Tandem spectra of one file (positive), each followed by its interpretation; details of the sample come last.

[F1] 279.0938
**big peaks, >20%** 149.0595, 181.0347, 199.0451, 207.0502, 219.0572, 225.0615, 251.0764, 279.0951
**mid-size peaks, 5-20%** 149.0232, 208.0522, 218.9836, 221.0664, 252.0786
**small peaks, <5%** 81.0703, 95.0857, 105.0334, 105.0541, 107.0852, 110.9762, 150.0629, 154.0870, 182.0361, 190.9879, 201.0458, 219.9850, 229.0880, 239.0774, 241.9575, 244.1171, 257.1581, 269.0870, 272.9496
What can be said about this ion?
Probably not a sample metabolite as such: calcium adduct ion, CaC10H23O4S+. tR 13 s.

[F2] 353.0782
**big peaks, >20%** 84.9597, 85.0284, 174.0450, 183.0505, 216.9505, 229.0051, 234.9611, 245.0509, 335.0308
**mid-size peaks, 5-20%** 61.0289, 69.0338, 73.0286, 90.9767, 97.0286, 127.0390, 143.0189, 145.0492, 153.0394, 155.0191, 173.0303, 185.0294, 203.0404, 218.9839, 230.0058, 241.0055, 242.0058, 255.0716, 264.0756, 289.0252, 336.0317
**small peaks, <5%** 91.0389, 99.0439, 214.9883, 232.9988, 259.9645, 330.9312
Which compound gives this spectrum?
Best ion formula, uncertain: C18H18KO5+. Another ion of the same compound would help confirm this. Some main peaks are unassigned, so the spectrum may be mixed. tR 14 s.

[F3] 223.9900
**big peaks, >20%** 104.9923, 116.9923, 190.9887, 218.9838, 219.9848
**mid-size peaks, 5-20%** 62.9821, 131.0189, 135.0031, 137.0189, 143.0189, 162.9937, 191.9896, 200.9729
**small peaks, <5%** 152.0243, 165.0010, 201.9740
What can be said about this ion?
Likely inorganic or metal-containing ion. This scan alone may not settle the call. tR 14 s.

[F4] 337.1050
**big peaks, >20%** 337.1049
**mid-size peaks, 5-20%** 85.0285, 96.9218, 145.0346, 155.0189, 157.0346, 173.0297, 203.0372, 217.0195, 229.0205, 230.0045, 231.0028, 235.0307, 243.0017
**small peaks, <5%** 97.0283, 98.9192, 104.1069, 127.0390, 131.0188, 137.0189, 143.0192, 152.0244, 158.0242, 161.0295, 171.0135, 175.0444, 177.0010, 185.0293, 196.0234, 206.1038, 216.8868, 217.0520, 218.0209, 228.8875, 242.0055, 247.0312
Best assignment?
Best ion formula, uncertain: C18H18NaO5+. This scan alone may not settle the call. tR 15 s.

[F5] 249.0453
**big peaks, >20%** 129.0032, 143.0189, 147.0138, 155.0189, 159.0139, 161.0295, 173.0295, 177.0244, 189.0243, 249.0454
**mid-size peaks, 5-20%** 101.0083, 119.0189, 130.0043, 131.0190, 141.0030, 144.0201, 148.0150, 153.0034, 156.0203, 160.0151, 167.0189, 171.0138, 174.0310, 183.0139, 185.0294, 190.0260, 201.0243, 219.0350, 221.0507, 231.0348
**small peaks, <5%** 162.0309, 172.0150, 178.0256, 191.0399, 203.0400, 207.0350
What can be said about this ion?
Tentative formulas, best first: C12H7F2N2O2+ 0.59. The first would be C12H6F2N2O2 as [M+H]+. If C12H7F2N2O2+: assigned ions: 231.0348 C12H5F2N2O+, 221.0507 C11H7F2N2O+, 219.0350 C11H5F2N2O+, 177.0244 C9H3F2N2+. Precursor loses CO to 221.0507, C2H4O2 to 189.0243. tR 15 s.

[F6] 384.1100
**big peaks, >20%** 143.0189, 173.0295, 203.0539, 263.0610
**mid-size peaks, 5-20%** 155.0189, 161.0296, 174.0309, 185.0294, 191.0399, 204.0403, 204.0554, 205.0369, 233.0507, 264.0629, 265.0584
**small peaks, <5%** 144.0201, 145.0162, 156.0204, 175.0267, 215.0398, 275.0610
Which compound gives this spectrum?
Tentative formulas, best first: C17H22NO7S+ 0.34. tR 15 s.

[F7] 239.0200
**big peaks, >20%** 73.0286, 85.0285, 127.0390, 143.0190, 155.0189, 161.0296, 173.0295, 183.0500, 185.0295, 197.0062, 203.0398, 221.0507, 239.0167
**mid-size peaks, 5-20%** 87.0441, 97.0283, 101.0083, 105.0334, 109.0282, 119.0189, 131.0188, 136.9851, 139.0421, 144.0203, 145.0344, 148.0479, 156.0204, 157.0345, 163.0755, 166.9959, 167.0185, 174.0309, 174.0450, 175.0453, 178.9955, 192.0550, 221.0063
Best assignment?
Probably not a sample metabolite as such: calcium adduct ion, CaC13H11S+. tR 16 s.

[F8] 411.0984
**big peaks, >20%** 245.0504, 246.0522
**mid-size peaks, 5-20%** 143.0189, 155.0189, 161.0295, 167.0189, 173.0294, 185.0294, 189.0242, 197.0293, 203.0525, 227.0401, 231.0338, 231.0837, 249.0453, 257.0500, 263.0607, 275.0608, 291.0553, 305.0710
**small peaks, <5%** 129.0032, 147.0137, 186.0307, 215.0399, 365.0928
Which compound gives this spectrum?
Tentative formulas, best first: C12H19N4O12+ 0.10. tR 16 s.

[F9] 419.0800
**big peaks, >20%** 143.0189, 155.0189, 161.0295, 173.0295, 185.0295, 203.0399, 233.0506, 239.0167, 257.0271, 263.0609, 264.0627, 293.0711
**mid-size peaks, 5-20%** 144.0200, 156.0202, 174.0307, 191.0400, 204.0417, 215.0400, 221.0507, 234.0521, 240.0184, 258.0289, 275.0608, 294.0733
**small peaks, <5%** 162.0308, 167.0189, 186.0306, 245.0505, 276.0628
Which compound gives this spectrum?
Precursor loses C6H10O5 to 257.0271, C6H12O6 to 239.0167. tR 16 s.

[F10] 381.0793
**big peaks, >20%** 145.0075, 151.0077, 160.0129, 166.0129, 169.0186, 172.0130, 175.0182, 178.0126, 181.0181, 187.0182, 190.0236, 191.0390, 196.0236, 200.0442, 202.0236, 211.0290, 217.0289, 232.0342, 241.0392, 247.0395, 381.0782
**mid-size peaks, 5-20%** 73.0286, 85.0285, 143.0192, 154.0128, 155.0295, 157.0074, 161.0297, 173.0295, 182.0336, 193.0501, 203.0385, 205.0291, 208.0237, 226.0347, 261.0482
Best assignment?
Best ion formula, uncertain: C15H18NaO10+. This scan alone may not settle the call. tR 16 s.

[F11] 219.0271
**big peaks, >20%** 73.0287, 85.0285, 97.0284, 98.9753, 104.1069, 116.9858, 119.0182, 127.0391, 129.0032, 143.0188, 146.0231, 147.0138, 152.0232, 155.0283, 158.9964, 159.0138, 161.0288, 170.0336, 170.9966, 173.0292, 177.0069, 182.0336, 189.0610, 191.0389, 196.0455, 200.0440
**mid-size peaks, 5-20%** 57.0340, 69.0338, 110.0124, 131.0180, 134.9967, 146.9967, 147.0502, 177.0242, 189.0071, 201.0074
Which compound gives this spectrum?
Best ion formula, uncertain: C6H12KO6+. This scan alone may not settle the call. Some main peaks are unassigned, so the spectrum may be mixed. tR 17 s.

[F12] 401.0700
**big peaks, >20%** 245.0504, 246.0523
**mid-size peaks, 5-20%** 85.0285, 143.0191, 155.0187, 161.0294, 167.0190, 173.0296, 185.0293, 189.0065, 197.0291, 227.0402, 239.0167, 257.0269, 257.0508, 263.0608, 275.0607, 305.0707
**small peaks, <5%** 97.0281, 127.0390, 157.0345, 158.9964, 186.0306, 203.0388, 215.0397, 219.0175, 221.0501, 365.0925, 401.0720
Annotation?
Precursor loses C6H10O5 to 239.0167. Low-mass fragments fit 85.0285 C4H5O2+. tR 18 s.

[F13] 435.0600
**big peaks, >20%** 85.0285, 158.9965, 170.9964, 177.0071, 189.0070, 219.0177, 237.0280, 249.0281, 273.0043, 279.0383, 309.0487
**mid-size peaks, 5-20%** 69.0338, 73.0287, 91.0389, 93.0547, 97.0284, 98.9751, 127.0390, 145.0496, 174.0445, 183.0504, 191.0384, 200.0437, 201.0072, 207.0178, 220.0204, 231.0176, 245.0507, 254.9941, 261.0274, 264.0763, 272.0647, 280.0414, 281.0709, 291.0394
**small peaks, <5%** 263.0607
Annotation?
Likely metal adduct ion. tR 18 s.

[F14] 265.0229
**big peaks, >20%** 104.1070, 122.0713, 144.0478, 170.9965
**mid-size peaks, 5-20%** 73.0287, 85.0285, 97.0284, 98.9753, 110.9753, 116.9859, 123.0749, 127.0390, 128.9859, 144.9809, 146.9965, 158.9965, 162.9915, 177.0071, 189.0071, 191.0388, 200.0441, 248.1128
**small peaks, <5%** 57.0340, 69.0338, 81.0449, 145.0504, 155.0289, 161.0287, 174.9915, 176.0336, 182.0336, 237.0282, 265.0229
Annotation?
Probably not a sample metabolite as such: calcium adduct ion, CaC7H13O8+. This scan alone may not settle the call. tR 19 s.

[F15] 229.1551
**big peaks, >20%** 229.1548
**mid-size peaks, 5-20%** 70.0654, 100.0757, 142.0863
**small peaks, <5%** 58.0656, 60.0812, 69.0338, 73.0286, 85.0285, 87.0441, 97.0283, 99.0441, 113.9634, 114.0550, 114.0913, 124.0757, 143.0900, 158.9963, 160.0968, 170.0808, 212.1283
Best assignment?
Fragment formulas: 142.0863 C7H12NO2+, 100.0757 C5H10NO+, 70.0654 C4H8N+. Tentatively Tmap, CC(C(=O)N1CCCC1C(=O)[O-])[N+](C)(C)C (C11H21N2O3, [M]+). tR 19 s.
Possible structures for C11H20N2O3 [M]+ (probability): 69% Tmap, CC(C(=O)N1CCCC1C(=O)[O-])[N+](C)(C)C; 31% not listed

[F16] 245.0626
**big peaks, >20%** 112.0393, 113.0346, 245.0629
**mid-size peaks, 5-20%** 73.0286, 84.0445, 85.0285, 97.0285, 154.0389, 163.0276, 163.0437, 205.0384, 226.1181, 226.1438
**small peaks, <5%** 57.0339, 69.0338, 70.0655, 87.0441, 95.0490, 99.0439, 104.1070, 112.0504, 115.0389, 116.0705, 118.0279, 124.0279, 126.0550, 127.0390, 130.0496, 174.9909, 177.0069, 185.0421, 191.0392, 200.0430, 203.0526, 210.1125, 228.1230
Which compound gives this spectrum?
Best ion formula, uncertain: C8H14NaO7+. This scan alone may not settle the call. tR 20 s.

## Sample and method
Species: Homo sapiens
Mass spectrometer: Q Exactive
Study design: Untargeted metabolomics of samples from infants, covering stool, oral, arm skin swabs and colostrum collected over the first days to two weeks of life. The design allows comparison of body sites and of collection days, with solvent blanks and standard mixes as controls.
Time: day 3
Method: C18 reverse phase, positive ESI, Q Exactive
Material: oral cavity swab
Extract: ethanol-water (9:1)
